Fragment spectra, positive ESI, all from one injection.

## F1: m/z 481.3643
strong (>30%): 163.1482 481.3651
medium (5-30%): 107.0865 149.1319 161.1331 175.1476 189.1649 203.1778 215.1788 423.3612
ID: Ion C30H50NaO3+, likely [M+Na]+ of C30H50O3; structure open. Estimated probability 0.86. tR 470 s.
Peak assignments: 481.3651: precursor | 215.1788: C16H23+ | 175.1476: C13H19+ | 163.1482: C12H19+ | 161.1331: C12H17+ | 149.1319: C11H17+ | 107.0865: C8H11+

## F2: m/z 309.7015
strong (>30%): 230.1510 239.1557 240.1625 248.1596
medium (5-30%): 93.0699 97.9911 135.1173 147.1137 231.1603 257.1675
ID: Small ions: 93.0699 C7H9+. tR 479 s.

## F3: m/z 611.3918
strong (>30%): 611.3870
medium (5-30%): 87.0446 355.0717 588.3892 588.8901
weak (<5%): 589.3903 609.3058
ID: Reads as siloxane background ion. A better scan would help confirm this. Estimated probability 0.93. tR 532 s.

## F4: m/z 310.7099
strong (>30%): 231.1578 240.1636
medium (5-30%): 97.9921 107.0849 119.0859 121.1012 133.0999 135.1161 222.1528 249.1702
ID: Unknown. tR 464 s.

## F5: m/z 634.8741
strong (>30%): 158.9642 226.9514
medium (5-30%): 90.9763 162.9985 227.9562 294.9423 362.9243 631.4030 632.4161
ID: Reads as inorganic or metal-containing ion. Estimated probability 0.80. tR 718 s.

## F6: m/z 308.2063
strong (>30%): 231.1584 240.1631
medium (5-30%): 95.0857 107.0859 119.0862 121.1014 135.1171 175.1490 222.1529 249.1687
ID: Small ions: 135.1171 C10H15+, 121.1014 C9H13+, 119.0862 C9H11+, 107.0859 C8H11+, 95.0857 C7H11+. tR 466 s.

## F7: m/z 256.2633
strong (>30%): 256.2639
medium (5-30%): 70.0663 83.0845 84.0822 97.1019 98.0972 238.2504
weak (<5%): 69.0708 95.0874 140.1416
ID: Composition C16H34NO+; not identified further. A better scan would help confirm this. tR 527 s.

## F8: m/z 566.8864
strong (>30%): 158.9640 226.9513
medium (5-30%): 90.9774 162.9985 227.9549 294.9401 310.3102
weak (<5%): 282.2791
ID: Reads as inorganic or metal-containing ion. Estimated probability 0.80. tR 694 s.

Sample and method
Species: Mus musculus
Mass spectrometer: maXis
Study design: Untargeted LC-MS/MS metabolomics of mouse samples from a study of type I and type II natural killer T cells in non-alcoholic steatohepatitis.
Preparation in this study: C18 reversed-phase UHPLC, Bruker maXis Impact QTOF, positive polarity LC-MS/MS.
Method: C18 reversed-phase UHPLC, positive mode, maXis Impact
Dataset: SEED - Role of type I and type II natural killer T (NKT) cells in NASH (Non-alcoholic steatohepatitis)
